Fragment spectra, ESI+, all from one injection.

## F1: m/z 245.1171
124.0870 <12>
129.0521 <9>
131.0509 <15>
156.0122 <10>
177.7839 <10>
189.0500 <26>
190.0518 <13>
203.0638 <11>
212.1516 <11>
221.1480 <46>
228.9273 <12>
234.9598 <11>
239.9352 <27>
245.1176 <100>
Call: The ion is C15H17O3+. This scan alone may not settle the call. Much of the strong signal is not assigned to this ion. It comes off at 599 s.

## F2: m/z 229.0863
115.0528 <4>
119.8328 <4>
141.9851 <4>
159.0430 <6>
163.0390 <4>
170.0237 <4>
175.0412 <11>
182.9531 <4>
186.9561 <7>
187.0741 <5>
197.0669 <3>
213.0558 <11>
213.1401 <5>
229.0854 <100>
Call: Tentative composition C14H13O3+. It comes off at 599 s.

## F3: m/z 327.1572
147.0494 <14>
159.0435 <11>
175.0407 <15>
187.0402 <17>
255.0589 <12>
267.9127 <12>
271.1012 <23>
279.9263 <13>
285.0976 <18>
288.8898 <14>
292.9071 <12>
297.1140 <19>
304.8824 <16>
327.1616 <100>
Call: Tentative composition C20H23O4+. This scan alone may not settle the call. Much of the strong signal is not assigned to this ion. It comes off at 601 s.

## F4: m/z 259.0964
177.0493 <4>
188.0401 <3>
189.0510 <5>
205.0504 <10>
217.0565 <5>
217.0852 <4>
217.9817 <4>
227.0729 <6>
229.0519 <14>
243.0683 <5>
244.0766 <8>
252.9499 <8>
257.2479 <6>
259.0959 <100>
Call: Tentative composition C15H15O4+. It comes off at 607 s.

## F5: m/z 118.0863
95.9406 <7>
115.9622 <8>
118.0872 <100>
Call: The ion is C5H12NO2+. This scan alone may not settle the call. It comes off at 607 s.

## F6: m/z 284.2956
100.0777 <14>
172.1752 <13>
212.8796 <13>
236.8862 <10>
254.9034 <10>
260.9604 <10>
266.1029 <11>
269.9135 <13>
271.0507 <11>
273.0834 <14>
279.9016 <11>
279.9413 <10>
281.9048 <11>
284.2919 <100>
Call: Tentative composition C18H38NO+. Much of the strong signal is not assigned to this ion. It comes off at 615 s.

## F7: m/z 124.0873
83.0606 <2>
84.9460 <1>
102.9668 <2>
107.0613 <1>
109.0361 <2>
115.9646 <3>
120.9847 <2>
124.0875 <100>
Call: Tentative composition C6H10N3+. It comes off at 620 s.

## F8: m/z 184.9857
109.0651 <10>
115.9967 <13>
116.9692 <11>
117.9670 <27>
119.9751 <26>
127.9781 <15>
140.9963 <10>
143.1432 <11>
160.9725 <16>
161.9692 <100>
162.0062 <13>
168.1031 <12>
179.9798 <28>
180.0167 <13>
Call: Reads as inorganic or metal-containing ion. This scan alone may not settle the call. (p = 0.78). It comes off at 622 s.

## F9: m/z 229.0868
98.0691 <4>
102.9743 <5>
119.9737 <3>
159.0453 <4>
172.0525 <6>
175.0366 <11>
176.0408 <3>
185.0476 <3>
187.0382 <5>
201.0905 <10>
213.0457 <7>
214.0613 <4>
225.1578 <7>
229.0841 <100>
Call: The ion is C14H13O3+. This scan alone may not settle the call. It comes off at 633 s.

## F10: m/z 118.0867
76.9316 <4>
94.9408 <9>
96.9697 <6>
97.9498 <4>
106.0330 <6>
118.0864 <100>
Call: Tentative composition C5H12NO2+. This scan alone may not settle the call. It comes off at 636 s.

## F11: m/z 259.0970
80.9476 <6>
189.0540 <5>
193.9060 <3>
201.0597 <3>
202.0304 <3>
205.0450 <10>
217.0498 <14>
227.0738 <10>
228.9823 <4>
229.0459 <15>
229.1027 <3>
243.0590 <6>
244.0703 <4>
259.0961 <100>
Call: Likely formula C15H14O4 ([M+H]+, ion C15H15O4+). It comes off at 645 s.

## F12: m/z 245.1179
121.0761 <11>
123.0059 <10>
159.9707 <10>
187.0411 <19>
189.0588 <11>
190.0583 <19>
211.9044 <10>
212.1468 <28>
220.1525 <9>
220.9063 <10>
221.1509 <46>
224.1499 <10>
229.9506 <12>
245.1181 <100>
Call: Tentative composition C15H17O3+. This scan alone may not settle the call. Much of the strong signal is not assigned to this ion. It comes off at 659 s.

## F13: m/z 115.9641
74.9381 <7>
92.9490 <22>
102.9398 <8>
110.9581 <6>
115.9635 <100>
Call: Reads as inorganic or metal-containing ion. (p = 0.80). It comes off at 665 s.

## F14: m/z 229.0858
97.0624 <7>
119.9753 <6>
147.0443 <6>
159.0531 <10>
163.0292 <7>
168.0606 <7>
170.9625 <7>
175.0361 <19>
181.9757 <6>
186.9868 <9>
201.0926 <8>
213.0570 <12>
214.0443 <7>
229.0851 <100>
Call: Tentative composition C14H13O3+. It comes off at 665 s.

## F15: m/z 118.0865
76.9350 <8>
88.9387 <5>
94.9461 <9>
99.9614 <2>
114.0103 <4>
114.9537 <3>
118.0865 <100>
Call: Tentative composition C5H12NO2+. It comes off at 670 s.

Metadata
Sample origin: Citrus sinensis
MS platform: maXis 4G
Preparation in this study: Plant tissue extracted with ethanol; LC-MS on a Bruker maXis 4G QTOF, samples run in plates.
This injection: hlb disease rating: 3; genotype: rootstock: Swingle; strain: Valencia; material: Leaf
Data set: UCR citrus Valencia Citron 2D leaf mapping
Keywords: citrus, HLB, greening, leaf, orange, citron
